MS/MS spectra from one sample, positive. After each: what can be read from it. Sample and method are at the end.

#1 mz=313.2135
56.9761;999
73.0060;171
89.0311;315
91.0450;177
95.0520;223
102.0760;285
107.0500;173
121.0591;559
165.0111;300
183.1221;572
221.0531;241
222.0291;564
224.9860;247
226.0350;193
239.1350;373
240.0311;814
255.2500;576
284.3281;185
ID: Ion formula probably C19H30NaO2+. This ion alone may not settle the call. Some main peaks are unassigned, so the spectrum may be mixed. Retention time: 14.8 min.

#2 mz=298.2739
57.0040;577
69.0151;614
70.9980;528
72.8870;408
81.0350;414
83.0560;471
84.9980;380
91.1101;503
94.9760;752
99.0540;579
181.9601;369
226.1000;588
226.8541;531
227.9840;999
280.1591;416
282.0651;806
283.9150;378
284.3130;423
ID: Ion formula probably C18H36NO2+. Some main peaks are unassigned, so the spectrum may be mixed. Retention time: 14.8 min.

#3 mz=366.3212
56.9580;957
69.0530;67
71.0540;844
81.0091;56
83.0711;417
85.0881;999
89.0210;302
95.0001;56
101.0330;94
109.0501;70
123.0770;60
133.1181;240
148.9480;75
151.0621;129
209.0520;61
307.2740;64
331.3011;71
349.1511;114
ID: The ion is C19H44NO5+. This scan alone may not settle the call. Some main peaks are unassigned, so the spectrum may be mixed. Retention time: 14.9 min.

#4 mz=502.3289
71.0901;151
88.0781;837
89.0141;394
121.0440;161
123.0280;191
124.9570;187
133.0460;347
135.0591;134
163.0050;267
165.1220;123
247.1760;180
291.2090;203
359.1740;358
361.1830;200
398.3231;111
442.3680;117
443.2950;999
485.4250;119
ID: Ion formula probably C26H49NO6P+. This ion alone may not settle the call. Retention time: 14.9 min.

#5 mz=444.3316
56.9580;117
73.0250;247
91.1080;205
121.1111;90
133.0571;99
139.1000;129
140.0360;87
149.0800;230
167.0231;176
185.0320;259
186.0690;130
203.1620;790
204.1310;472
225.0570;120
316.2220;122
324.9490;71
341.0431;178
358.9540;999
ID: The ion is C24H46NO6+. This scan alone may not settle the call. Some main peaks are unassigned, so the spectrum may be mixed. Retention time: 14.8 min.

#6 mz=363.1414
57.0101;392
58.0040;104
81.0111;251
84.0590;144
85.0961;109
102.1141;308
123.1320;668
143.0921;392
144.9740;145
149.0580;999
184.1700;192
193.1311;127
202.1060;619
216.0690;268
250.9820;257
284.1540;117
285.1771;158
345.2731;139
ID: Not annotated. Retention time: 14.8 min.

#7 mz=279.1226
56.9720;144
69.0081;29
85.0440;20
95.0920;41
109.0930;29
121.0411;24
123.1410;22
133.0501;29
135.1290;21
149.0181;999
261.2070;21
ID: Ion formula probably C15H19O5+. Some main peaks are unassigned, so the spectrum may be mixed. Retention time: 14.9 min.

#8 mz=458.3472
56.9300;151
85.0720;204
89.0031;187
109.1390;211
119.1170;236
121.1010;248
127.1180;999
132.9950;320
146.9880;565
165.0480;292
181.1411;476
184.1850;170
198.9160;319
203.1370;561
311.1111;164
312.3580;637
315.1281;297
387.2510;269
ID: No confident match or formula. Retention time: 14.8 min.

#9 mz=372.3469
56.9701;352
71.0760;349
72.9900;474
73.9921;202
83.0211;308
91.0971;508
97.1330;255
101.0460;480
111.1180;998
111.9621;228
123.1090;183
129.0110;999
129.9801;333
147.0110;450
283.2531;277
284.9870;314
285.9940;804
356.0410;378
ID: Ion formula probably C22H46NO3+. Some main peaks are unassigned, so the spectrum may be mixed. Retention time: 14.8 min.

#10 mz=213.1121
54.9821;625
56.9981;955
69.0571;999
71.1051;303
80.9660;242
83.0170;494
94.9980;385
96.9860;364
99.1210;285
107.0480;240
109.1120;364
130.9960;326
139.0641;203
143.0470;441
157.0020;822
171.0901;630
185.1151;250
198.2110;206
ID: No annotation. Retention time: 14.8 min.

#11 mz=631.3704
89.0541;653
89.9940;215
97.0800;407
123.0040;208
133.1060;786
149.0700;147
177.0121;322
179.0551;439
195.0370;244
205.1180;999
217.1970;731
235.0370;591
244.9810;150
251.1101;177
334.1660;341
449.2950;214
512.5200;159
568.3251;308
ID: No confident match or formula. Retention time: 14.8 min.

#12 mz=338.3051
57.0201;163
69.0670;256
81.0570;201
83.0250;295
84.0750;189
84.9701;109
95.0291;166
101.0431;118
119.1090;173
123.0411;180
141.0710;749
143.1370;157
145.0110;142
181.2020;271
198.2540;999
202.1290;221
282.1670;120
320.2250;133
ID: Ion formula probably C21H40NO2+. Retention time: 14.9 min.

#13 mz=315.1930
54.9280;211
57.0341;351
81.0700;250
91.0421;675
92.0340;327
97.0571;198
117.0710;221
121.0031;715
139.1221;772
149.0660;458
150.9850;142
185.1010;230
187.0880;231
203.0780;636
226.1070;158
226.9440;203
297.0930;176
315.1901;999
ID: Unassigned. Retention time: 14.8 min.

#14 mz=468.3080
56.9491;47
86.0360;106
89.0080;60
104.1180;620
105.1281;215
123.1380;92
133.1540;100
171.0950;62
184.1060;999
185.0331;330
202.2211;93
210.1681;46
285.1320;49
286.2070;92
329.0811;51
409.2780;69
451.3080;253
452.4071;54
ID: Ion formula probably C22H47NO7P+. This scan alone may not settle the call. Some main peaks are unassigned, so the spectrum may be mixed. Retention time: 14.8 min.

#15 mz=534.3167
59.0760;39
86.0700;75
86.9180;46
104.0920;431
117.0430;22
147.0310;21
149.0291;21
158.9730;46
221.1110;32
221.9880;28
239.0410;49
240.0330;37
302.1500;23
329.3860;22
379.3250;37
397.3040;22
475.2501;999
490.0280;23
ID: The ion is C24H50NNaO8P+. This scan alone may not settle the call. Some main peaks are unassigned, so the spectrum may be mixed. Retention time: 14.9 min.

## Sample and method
Organism or sample type: Homo sapiens
Acquired on: Orbitrap Eclipse
Study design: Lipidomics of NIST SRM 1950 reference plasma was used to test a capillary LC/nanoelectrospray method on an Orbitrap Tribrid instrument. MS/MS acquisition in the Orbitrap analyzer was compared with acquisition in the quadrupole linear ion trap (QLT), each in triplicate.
Method: MS/MS in quadrupole linear ion trap
Material: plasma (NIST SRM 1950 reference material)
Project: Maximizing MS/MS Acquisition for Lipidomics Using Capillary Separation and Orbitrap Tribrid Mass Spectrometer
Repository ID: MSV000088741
